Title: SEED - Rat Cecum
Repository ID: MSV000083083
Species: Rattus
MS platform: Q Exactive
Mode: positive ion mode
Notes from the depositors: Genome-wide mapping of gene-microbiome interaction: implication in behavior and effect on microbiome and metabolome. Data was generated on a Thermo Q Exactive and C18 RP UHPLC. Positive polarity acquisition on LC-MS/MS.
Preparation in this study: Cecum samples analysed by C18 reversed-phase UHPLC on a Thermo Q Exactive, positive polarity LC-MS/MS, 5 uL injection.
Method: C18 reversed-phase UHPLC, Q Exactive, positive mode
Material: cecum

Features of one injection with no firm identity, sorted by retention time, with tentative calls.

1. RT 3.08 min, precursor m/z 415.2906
faint: 76.0246, 132.9495, 174.8981, 177.9514, 178.1029, 185.1287, 251.8547 | moderate: 70.0653 [C4H8N+], 245.1854 [C12H25N2O3+], 273.1226 | intense: 72.0808 [C4H10N+], 86.0963 [C5H12N+], 143.1177 [C7H15N2O+], 171.1124 [C8H15N2O2+]
Result: [M+H]+ of C20H38N4O5; a weak lead is CC(C)CC(NC(=O)C(CC(C)C)NC(=O)C(NC(=O)C(C)N)C(C)C)C(=O)O or something close to it. Likely class: Polypeptides. Estimated probability 0.51.

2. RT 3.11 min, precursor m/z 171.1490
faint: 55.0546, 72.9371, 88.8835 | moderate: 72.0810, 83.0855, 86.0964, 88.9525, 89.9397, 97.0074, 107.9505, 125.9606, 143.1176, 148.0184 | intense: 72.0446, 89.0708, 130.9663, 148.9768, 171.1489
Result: Ion formula probably C9H19N2O+.

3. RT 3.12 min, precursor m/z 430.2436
faint: 72.0809 [C4H10N+], 99.0444, 255.1123 | moderate: 70.0654 [C4H8N+], 81.0699 [C6H9+], 84.0809 [C5H10N+], 86.0964 [C5H12N+], 102.0910 [C5H12NO+], 115.0387 [C5H7O3+], 123.1166 [C9H15+], 159.0655 [C7H11O4+], 430.2410 [C21H36NO8+ precursor] | intense: 216.1228 [C10H18NO4+], 273.1228
Result: Tentatively COC(=O)CCC(=O)OCCN1C(C)(C)CC(OC(=O)CCC(=O)OC)CC1(C)C (C21H35NO8, [M+H]+). This scan alone may not settle the call. Estimated probability 0.59.
Candidates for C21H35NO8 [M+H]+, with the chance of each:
- COC(=O)CCC(=O)OCCN1C(C)(C)CC(OC(=O)CCC(=O)OC)CC1(C)C: 0.59
- not listed: 0.41

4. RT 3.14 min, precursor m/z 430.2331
faint: 72.0810 [C4H10N+], 126.0906 [C7H12NO+] | moderate: 70.0652 [C4H8N+], 86.0964 [C5H12N+], 216.1230 [C10H18NO4+], 255.1123 [C15H15N2O2+], 274.1256 | intense: 273.1228 [C15H17N2O3+]
Result: Ion C23H32N3O5+, likely [M+H]+ of C23H31N3O5; structure open. Estimated probability 0.70.

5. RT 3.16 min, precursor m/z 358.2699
faint: 53.9865, 64.0567, 155.0821 [C7H11N2O2+], 171.0933, 204.0633, 216.7720, 245.1844, 279.1714 | moderate: 70.0654 [C4H8N+], 227.1745 [C12H23N2O2+] | intense: 86.0964 [C5H12N+], 199.1800 [C11H23N2O+]
Result: Ion C18H36N3O4+, likely [M+H]+ of C18H35N3O4; structure open. Estimated probability 0.97.
Candidates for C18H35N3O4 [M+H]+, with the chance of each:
- Leu-leu-leu, CC(C)CC(N)C(=O)NC(CC(C)C)C(=O)NC(CC(C)C)C(=O)O: 0.15
- Ile-Ile-Ile, CCC(C)C(N)C(=O)NC(C(=O)NC(C(=O)O)C(C)CC)C(C)CC: 0.04
- not listed: 0.81

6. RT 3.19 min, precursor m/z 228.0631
faint: 51.0141, 52.9614, 87.0998, 111.8500 | moderate: 228.0626 [C11H11NNaO3+ precursor] | intense: 70.0653 [C4H8N+], 86.0963
Result: Ion C11H11NNaO3+, likely [M+Na]+ of C11H11NO3; structure open. This ion alone may not settle the call. Estimated probability 0.83.

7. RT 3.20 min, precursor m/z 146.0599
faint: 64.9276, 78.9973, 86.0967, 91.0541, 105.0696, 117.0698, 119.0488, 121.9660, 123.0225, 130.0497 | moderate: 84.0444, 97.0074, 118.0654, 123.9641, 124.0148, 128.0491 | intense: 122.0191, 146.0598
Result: Ion formula C9H8NO+; adduct and structure open.

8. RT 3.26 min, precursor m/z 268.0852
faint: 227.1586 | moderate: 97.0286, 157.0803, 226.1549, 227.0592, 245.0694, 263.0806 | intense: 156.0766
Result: Fragments with one fitting formula: 156.0766 C6H10N3O2+, 97.0286 C5H5O2+. Formula: undetermined. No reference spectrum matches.

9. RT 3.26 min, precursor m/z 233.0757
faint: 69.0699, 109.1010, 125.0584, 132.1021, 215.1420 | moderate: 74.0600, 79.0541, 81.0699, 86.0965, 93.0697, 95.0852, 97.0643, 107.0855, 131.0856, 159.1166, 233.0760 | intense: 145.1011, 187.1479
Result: Fragments with one fitting formula: 145.1011 C11H13+, 131.0856 C10H11+, 107.0855 C8H11+, 93.0697 C7H9+, 81.0699 C6H9+, 79.0541 C6H7+, 74.0600 C3H8NO+. Formula: undetermined. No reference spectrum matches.

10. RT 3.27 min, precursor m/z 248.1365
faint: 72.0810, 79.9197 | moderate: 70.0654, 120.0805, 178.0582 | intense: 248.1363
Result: Fragments with one fitting formula: 120.0805 C8H10N+, 72.0810 C4H10N+, 70.0654 C4H8N+. Often a marker: 120.0805 (phenylalanine immonium), 70.0654 (proline immonium); isomers are possible. Formula: undetermined. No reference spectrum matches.

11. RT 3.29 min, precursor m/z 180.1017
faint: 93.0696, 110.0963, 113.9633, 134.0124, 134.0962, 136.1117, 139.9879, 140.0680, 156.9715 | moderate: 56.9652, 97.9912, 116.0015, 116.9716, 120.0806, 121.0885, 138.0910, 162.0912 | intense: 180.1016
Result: Ion formula C10H14NO2+; adduct and structure open.

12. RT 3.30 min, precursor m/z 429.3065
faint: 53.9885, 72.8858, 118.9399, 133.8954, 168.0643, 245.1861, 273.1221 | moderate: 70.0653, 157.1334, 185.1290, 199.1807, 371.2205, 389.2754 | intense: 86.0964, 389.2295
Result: Ion formula probably C21H41N4O5+. Much of the strong signal is not assigned to this ion.

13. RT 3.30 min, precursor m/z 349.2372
faint: 81.0699 [C6H9+], 107.0854 [C8H11+], 133.1009 [C10H13+], 135.1164 [C10H15+], 145.1010 [C11H13+], 157.1010 [C12H13+], 187.1116 [C13H15O+], 267.2099 [C20H27+ (CH6O4 lost)] | moderate: 147.1163 [C11H15+], 159.1166 [C12H15+], 241.1946 [C18H25+], 283.2050 [C20H27O+ (CH6O3 lost)], 285.2205 [C20H29O+ (CH2O2 + H2O lost)], 295.2049 [C21H27O+ (3 H2O lost)], 301.2153 [C20H29O2+ (CH4O2 lost)], 313.2152 [C21H29O2+ (2 H2O lost)], 331.2266 [C21H31O3+ (H2O lost)] | intense: 349.2370 [C21H33O4+ precursor]
Result: Tentatively Alfadolone, CC12CC(=O)C3C(CCC4CC(O)CCC43C)C1CCC2C(=O)CO (C21H32O4, [M+H]+). Likely class: Steroids and steroid derivatives. Estimated probability 0.61.
Candidates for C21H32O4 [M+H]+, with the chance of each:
- Alfadolone, CC12CC(=O)C3C(CCC4CC(O)CCC43C)C1CCC2C(=O)CO: 0.61
- CC(=O)C1(O)CCC2C3CCC4CC(O)CCC4(C)C3C(=O)CC21C: 0.07
- CC12CCCCC1CCC1C2C2CC3(C(O)O2)C(C(=O)CO)CCC13: 0.05
- CC12CCC(O)CC1CCC1C2C(=O)CC2(C)C1CCC(=O)C2(C)O: 0.04
- not listed: 0.23

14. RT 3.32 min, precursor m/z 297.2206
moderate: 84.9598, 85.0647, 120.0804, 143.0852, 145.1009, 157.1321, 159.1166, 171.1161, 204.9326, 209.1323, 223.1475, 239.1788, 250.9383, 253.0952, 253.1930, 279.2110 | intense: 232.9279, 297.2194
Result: Losses from the precursor: H2O to 279.2110. Fragments with one fitting formula: 171.1161 C13H15+, 159.1166 C12H15+, 145.1009 C11H13+, 143.0852 C11H11+, 85.0647 C5H9O+. Formula: undetermined. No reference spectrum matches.

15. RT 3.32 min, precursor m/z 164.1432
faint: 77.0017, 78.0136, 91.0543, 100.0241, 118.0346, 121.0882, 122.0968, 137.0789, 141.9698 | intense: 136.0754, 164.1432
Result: Ion formula C11H18N+; adduct and structure open.

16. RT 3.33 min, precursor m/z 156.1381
faint: 55.0546 [C4H7+], 56.9651, 72.9374, 73.0842, 73.9377, 113.9639, 114.9652 | moderate: 57.0703 [C4H9+ (C5H9NO lost)], 97.0282, 115.9637 | intense: 72.0809 [C4H10N+ (C5H8O lost)]
Result: Ion C9H18NO+, likely [M+H]+ of C9H17NO; structure open. Estimated probability 0.70.

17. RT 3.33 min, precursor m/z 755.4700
faint: 56.9960, 70.0654, 86.0965, 106.0611, 129.1016, 136.1700, 329.8137, 359.4136, 389.2762, 421.9663, 540.4732, 695.2856, 749.4423 | moderate: 371.2187 [C21H32NaO4+], 390.2331 | intense: 389.2289 [C21H34NaO5+]
Result: [2M+Na]+ of C21H34O5; a weak lead is Arbaprostil, CCCCCC(C)(O)C=CC1C(O)CC(=O)C1CC=CCCCC(=O)O or something close to it. This ion alone may not settle the call. Estimated probability 0.66.

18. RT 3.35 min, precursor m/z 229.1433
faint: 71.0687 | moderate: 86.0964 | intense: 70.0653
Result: Fragments with one fitting formula: 86.0964 C5H12N+, 70.0653 C4H8N+. Often a marker: 70.0653 (proline immonium); isomers are possible. Formula: undetermined. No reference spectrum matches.

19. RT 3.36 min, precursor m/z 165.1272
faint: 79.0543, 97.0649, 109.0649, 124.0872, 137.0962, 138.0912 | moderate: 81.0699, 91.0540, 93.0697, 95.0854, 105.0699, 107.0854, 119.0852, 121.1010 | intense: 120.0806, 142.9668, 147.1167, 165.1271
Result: Losses from the precursor: H2O to 147.1167, C2H6O to 119.0852. Fragments with one fitting formula: 147.1167 C11H15+, 121.1010 C9H13+, 120.0806 C8H10N+, 119.0852 C9H11+, 107.0854 C8H11+, 105.0699 C8H9+, 95.0854 C7H11+, 93.0697 C7H9+, 91.0540 C7H7+, 81.0699 C6H9+. Often a marker: 120.0806 (phenylalanine immonium); isomers are possible. Formula: undetermined. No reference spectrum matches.

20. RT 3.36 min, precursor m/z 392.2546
moderate: 70.0652 [C4H8N+], 140.1430 [C9H18N+], 199.1801 [C11H23N2O+], 200.0678, 233.1658, 279.1700 [C15H23N2O3+] | intense: 86.0965 [C5H12N+], 120.0804 [C8H10N+]
Result: [M+H]+ of C21H33N3O4; a weak lead is Leu-Leu-Phe, CC(C)CC(N)C(=O)NC(CC(C)C)C(=O)NC(Cc1ccccc1)C(=O)O or something close to it. Likely class: Polypeptides. Estimated probability 0.52.
Candidates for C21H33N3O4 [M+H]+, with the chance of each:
- Leu-Leu-Phe, CC(C)CC(N)C(=O)NC(CC(C)C)C(=O)NC(Cc1ccccc1)C(=O)O: 0.21
- Ile-Leu-Phe, CCC(C)C(N)C(=O)NC(CC(C)C)C(=O)NC(Cc1ccccc1)C(=O)O: 0.05
- Leu-Ile-Phe, CCC(C)C(NC(=O)C(N)CC(C)C)C(=O)NC(Cc1ccccc1)C(=O)O: 0.05
- Ile-Ile-Phe, CCC(C)C(N)C(=O)NC(C(=O)NC(Cc1ccccc1)C(=O)O)C(C)CC: 0.04
- not listed: 0.65

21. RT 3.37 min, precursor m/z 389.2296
faint: 86.0966, 336.9630, 343.7485, 372.2219 | moderate: 371.2188 [C21H32NaO4+ (H2O lost)] | intense: 389.2293 [C21H34NaO5+ precursor]
Result: Tentatively Arbaprostil, CCCCCC(C)(O)C=CC1C(O)CC(=O)C1CC=CCCCC(=O)O (C21H34O5, [M+Na]+). Likely class: Fatty Acyls. Estimated probability 0.68.
Candidates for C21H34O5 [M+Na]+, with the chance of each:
- Arbaprostil, CCCCCC(C)(O)C=CC1C(O)CC(=O)C1CC=CCCCC(=O)O: 0.68
- Prostaglandin E2 methyl ester, CCCCCC(O)C=CC1C(O)CC(=O)C1CC=CCCCC(=O)OC: 0.04
- not listed: 0.28

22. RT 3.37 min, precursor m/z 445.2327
faint: 249.1598 [C14H21N2O2+] | moderate: 86.0964 [C5H12N+], 179.0700 [C10H11O3+], 251.1461, 268.1730, 445.2308 [C24H33N2O6+ precursor] | intense: 72.0809 [C4H10N+], 137.0594 [C8H9O2+], 250.1432 [C14H20NO3+], 267.1698 [C14H23N2O3+]
Result: Tentatively JBIR-94, COc1cc(CCC(=O)NCCCCNC(=O)CCc2ccc(O)c(OC)c2)ccc1O (C24H32N2O6, [M+H]+). Likely class: Phenols. Estimated probability 0.70.
Candidates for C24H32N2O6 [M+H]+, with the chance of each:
- JBIR-94, COc1cc(CCC(=O)NCCCCNC(=O)CCc2ccc(O)c(OC)c2)ccc1O: 0.70
- not listed: 0.30

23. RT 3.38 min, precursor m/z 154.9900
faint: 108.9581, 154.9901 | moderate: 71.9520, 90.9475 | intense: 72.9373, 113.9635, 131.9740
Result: Reads as inorganic or metal-containing ion. Estimated probability 0.80.

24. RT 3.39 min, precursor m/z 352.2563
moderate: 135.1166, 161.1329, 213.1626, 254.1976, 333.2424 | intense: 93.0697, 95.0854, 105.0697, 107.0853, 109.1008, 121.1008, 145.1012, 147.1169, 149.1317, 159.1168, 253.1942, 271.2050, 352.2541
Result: Fragments with one fitting formula: 149.1317 C11H17+, 147.1169 C11H15+, 145.1012 C11H13+, 135.1166 C10H15+, 121.1008 C9H13+, 109.1008 C8H13+, 107.0853 C8H11+, 105.0697 C8H9+, 95.0854 C7H11+, 93.0697 C7H9+. Formula: undetermined. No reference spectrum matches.

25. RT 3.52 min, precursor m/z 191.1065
moderate: 67.0544 [C5H7+], 93.0700 [C7H9+ (C5H6O2 lost)], 119.0853 [C9H11+ (C3H4O2 lost)], 121.0645 [C8H9O+ (C4H6O lost)], 121.1010 [C9H13+ (C3H2O2 lost)], 131.0854 [C10H11+ (C2H4O2 lost)], 133.0645 [C9H9O+ (C3H6O lost)], 135.1168 [C10H15+ (C2O2 lost)], 155.0845 [C12H11+ (2 H2O lost)], 180.0853 | intense: 145.1012 [C11H13+ (CH2O2 lost)], 148.1116, 163.1114 [C11H15O+ (CO lost)], 173.0959 [C12H13O+ (H2O lost)], 191.1064 [C12H15O2+ precursor]
Result: Tentatively Ligustilide, CCCC=C1OC(=O)C2=C1CCC=C2 (C12H14O2, [M+H]+). Estimated probability 0.61.
Candidates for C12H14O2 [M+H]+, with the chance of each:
- Ligustilide, CCCC=C1OC(=O)C2=C1CCC=C2: 0.61
- not listed: 0.39
